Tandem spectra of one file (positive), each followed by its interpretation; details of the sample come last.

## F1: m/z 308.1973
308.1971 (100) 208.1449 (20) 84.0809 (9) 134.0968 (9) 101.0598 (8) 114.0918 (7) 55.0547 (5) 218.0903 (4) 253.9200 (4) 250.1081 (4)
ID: Ion C16H26N3O3+, likely [M+H]+ of C16H25N3O3; structure open. Retention 113 s.
Peak assignments: 308.1971: C16H26N3O3+ precursor; 208.1449: C11H18N3O+; 134.0968: C9H12N+; 114.0918: C6H12NO+; 101.0598: C5H9O2+; 84.0809: C5H10N+; 55.0547: C4H7+

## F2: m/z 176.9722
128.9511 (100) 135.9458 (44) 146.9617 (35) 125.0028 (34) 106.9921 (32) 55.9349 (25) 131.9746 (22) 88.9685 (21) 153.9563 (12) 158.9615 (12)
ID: Reads as inorganic or metal-containing ion. Retention 106 s.

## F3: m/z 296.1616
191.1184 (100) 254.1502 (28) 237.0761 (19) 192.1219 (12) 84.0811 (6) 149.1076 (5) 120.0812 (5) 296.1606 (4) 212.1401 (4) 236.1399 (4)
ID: Ion formula probably C14H22N3O4+. Retention 112 s.
Peak assignments: 296.1606: C14H22N3O4+ precursor; 254.1502: C12H20N3O3+ loss of C2H2O; 236.1399: C12H18N3O2+ loss of C2H4O2; 212.1401: C10H18N3O2+ loss of C4H4O2; 191.1184: C11H15N2O+; 149.1076: C9H13N2+; 120.0812: C8H10N+; 84.0811: C5H10N+
Possible structures for C14H18N2O4 [M+NH4]+ (probability): 2-(2-acetamidopropanoylamino)-3-phenylpropanoic acid, CC(=O)NC(C)C(=O)NC(Cc1ccccc1)C(=O)O (0.15); other (0.85)

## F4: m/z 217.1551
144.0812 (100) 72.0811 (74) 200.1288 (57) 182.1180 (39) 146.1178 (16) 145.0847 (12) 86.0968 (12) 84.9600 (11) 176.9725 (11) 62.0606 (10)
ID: Ion C10H21N2O3+, likely [M+H]+ of C10H20N2O3; structure open. Retention 125 s.
Peak assignments: 200.1288: C10H18NO3+ loss of NH3; 182.1180: C10H16NO2+ loss of H2O + NH3; 146.1178: C7H16NO2+ loss of C3H5NO; 86.0968: C5H12N+; 72.0811: C4H10N+; 62.0606: C2H8NO+

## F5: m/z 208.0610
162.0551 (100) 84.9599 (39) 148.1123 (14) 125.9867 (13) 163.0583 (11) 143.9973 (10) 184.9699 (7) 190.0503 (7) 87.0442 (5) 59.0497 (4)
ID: Ion formula C10H10NO4+; adduct and structure open. This scan alone may not settle the call. Retention 125 s.
Peak assignments: 190.0503: C10H8NO3+ loss of H2O; 162.0551: C9H8NO2+ loss of CH2O2; 87.0442: C4H7O2+

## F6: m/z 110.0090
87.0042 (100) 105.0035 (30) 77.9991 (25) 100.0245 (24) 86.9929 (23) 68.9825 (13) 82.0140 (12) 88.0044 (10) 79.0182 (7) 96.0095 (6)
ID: Probably not a sample metabolite as such: magnesium adduct ion, MgC3H4NO2+. Retention 103 s.

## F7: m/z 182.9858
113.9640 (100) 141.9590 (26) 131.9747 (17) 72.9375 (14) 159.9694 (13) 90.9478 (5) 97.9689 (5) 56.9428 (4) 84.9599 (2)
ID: Reads as inorganic or metal-containing ion. Retention 126 s.

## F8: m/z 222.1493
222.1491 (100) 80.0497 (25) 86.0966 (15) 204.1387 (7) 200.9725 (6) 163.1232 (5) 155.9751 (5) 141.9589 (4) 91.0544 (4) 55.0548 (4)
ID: Tentatively 8-pyridin-1-ium-1-yloctanoic acid, O=C(O)CCCCCCC[n+]1ccccc1 (C13H20NO2, [M]+). Retention 120 s.
Peak assignments: 222.1491: C13H20NO2+ precursor; 204.1387: C13H18NO+ loss of H2O; 91.0544: C7H7+; 86.0966: C5H12N+; 80.0497: C5H6N+; 55.0548: C4H7+
Possible structures for C13H20NO2 [M]+ (probability): 8-pyridin-1-ium-1-yloctanoic acid, O=C(O)CCCCCCC[n+]1ccccc1 (0.69); other (0.31)

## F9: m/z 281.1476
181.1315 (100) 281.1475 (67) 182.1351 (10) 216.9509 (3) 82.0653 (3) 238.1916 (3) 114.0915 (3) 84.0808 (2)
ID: Ion C12H22N2NaO4+, likely [M+Na]+ of C12H22N2O4; structure open. Retention 117 s.
Peak assignments: 281.1475: C12H22N2NaO4+ precursor; 181.1315: C8H18N2NaO+
Possible structures for C12H22N2O4 [M+Na]+ (probability): CC(=O)NCCCCCCNC(=O)CCC(=O)O (in silico) (0.12); 4-(2-octanoylhydrazinyl)-4-oxobutanoic acid, CCCCCCCC(=O)NNC(=O)CCC(=O)O (0.04); CCC(=O)NCCCCCNC(=O)CCC(=O)O (in silico) (0.03); other (0.81)

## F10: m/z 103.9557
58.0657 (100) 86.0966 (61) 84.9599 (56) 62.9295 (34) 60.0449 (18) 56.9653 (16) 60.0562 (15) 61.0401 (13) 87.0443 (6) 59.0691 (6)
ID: No confident match or formula. Retention 112 s.

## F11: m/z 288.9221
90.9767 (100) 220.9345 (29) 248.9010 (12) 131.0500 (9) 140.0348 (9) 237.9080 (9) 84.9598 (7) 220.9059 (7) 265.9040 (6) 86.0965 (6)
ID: Reads as inorganic or metal-containing ion. Retention 97 s.

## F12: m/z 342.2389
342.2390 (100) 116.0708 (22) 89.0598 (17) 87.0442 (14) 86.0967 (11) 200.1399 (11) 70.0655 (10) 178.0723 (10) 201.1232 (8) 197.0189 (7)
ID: Ion formula probably C17H32N3O4+. Retention 116 s.
Peak assignments: 342.2390: C17H32N3O4+ precursor; 201.1232: C9H17N2O3+; 200.1399: C9H18N3O2+; 116.0708: C5H10NO2+; 87.0442: C4H7O2+; 86.0967: C5H12N+; 70.0655: C4H8N+
Possible structures for C17H31N3O4 [M+H]+ (probability): Ile-Leu-Pro, CCC(C)C(N)C(=O)NC(CC(C)C)C(=O)N1CCCC1C(=O)O (0.13); Leu-Leu-Pro, CC(C)CC(N)C(=O)NC(CC(C)C)C(=O)N1CCCC1C(=O)O (0.11); Leu-Ile-Pro, CCC(C)C(NC(=O)C(N)CC(C)C)C(=O)N1CCCC1C(=O)O (0.08); Ile-Ile-Pro, CCC(C)C(N)C(=O)NC(C(=O)N1CCCC1C(=O)O)C(C)CC (0.07); other (0.61)

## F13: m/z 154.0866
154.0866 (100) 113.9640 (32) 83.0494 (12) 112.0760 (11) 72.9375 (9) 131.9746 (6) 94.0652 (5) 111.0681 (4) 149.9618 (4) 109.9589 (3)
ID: Ion formula probably C8H12NO2+. The call may need more than this one scan. Retention 111 s.

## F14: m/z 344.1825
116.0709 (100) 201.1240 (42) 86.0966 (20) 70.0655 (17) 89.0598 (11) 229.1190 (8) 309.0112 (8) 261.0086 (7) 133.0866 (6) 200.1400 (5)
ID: [M+H]+ of C15H25N3O6; a weak lead is Asp-Ile-Pro, CCC(C)C(NC(=O)C(N)CC(=O)O)C(=O)N1CCCC1C(=O)O or something close to it. Retention 122 s.
Peak assignments: 229.1190: C10H17N2O4+; 201.1240: C9H17N2O3+; 200.1400: C9H18N3O2+; 133.0866: C6H13O3+; 116.0709: C5H10NO2+; 89.0598: C4H9O2+; 86.0966: C5H12N+; 70.0655: C4H8N+
Possible structures for C15H25N3O6 [M+H]+ (probability): Asp-Ile-Pro, CCC(C)C(NC(=O)C(N)CC(=O)O)C(=O)N1CCCC1C(=O)O (0.56); Asp-Leu-Pro, CC(C)CC(NC(=O)C(N)CC(=O)O)C(=O)N1CCCC1C(=O)O (0.05); other (0.39)

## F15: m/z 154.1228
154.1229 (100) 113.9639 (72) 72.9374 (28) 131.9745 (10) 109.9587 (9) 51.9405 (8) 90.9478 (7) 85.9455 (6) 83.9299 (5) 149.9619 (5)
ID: Reads as inorganic or metal-containing ion. Retention 99 s.

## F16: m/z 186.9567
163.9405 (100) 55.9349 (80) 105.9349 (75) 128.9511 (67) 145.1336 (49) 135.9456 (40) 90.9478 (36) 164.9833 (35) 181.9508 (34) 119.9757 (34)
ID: Reads as inorganic or metal-containing ion. Retention 95 s.

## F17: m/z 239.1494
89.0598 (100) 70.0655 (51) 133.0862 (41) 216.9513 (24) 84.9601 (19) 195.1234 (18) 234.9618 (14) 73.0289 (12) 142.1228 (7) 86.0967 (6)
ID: Small ions: 142.1228 C8H16NO+, 133.0862 C6H13O3+, 89.0598 C4H9O2+, 86.0967 C5H12N+, 70.0655 C4H8N+. Often a marker: 133.0862 (polyethylene glycol unit), 89.0598 (polyethylene glycol unit), 70.0655 (proline immonium); isomers are possible. Retention 121 s.

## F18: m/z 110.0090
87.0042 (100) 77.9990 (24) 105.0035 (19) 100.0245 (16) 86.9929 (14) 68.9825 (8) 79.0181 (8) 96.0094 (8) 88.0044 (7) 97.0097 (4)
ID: Probably not a sample metabolite as such: magnesium adduct ion, MgC3H4NO2+. Retention 124 s.

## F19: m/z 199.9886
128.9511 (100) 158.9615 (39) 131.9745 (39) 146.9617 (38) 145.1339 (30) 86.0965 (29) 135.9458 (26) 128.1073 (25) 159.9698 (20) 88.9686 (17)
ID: Reads as inorganic or metal-containing ion. Retention 107 s.

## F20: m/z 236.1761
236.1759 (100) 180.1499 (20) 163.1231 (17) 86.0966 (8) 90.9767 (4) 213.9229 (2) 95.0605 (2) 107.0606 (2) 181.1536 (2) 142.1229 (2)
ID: Ion C13H22N3O+, likely [M+H]+ of C13H21N3O; structure open. Retention 120 s.
Peak assignments: 236.1759: C13H22N3O+ precursor; 180.1499: C10H18N3+ loss of C3H4O; 163.1231: C10H15N2+ loss of C3H7NO; 142.1229: C8H16NO+ loss of C5H6N2; 107.0606: C6H7N2+; 95.0605: C5H7N2+; 86.0966: C5H12N+

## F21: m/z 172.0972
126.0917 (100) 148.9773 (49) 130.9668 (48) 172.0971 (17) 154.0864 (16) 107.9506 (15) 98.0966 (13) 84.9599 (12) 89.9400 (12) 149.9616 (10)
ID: Ion C8H14NO3+, likely [M+H]+ of C8H13NO3; structure open. Some main peaks are unassigned, so the spectrum may be mixed. Retention 104 s.

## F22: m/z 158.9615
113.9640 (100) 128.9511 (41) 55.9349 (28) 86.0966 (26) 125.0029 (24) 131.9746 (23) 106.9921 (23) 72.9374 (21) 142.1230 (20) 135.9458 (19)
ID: Reads as inorganic or metal-containing ion. Retention 114 s.

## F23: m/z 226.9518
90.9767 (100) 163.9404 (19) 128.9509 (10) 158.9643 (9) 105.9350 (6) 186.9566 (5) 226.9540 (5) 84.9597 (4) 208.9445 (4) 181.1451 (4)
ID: Reads as inorganic or metal-containing ion. Retention 102 s.

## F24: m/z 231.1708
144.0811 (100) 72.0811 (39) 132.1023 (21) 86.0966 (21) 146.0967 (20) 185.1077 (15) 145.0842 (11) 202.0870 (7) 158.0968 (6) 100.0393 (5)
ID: Ion formula C11H23N2O3+; adduct and structure open. This scan alone may not settle the call. Some main peaks are unassigned, so the spectrum may be mixed. Retention 127 s.

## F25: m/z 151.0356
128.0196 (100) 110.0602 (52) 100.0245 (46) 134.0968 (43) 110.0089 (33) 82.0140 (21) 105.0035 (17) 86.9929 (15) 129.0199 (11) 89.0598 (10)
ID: Probably not a sample metabolite as such: magnesium adduct ion, MgC5H7N2O2+. This scan alone may not settle the call. Retention 106 s.

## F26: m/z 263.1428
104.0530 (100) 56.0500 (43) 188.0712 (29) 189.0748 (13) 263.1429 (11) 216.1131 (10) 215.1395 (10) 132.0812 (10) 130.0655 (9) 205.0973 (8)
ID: Ion C11H23N2O3S+, likely [M+H]+ of C11H22N2O3S; structure open. Likely class: Carboxylic acids and derivatives. Retention 120 s.
Peak assignments: 263.1429: C11H23N2O3S+ precursor; 215.1395: C10H19N2O3+ loss of CH4S; 132.0812: C9H10N+; 130.0655: C9H8N+; 104.0530: C4H10NS+; 56.0500: C3H6N+
Possible structures for C11H22N2O3S [M+H]+ (probability): methionylisoleucine, CCC(C)C(NC(=O)C(N)CCSC)C(=O)O (0.30); Met-Leu, CSCCC(N)C(=O)NC(CC(C)C)C(=O)O (0.17); other (0.53)

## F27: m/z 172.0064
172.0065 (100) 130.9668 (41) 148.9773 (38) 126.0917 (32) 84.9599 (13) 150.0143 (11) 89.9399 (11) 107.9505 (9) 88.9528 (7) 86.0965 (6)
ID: Ion formula probably C6H6NO3S+. The call may need more than this one scan. Retention 109 s.

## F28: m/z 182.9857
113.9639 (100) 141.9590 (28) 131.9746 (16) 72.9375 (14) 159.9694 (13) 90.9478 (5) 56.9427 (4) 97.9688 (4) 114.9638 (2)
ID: Reads as inorganic or metal-containing ion. Retention 94 s.

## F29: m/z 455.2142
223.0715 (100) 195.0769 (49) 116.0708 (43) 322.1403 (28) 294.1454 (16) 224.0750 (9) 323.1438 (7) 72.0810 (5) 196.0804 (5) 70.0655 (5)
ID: Ion formula probably C20H31N4O8+. This ion alone may not settle the call. Retention 115 s.
Peak assignments: 322.1403: C15H20N3O5+; 294.1454: C14H20N3O4+; 223.0715: C10H11N2O4+; 195.0769: C9H11N2O3+; 116.0708: C5H10NO2+; 72.0810: C4H10N+; 70.0655: C4H8N+

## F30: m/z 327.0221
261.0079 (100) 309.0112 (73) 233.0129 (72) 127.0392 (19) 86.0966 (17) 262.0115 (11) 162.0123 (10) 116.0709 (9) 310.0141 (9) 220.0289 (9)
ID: Likely Hirudonucleodisulfide b, CSc1c(C(O)CO)sc2nc3[nH]c(=O)[nH]c(=O)c3nc12 (C11H10N4O4S2, [M+H]+). Retention 123 s.
Peak assignments: 309.0112: C11H9N4O3S2+ loss of H2O; 233.0129: C9H5N4O2S+ loss of C2H6O2S; 162.0123: C7H4N3S+; 127.0392: C6H7O3+
Possible structures for C11H10N4O4S2 [M+H]+ (probability): Hirudonucleodisulfide b, CSc1c(C(O)CO)sc2nc3[nH]c(=O)[nH]c(=O)c3nc12 (0.72); other (0.28)

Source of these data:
Sample origin: Homo sapiens
Instrument: Q Exactive
Preparation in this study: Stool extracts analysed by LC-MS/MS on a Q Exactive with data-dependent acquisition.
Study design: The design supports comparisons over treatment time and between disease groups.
Run details: time: week 14; material: feces; clinical group: Crohn's disease
Title: Untargeted Metabolomics Samples UCSD
Tags: untargeted metabolomics, LCMS
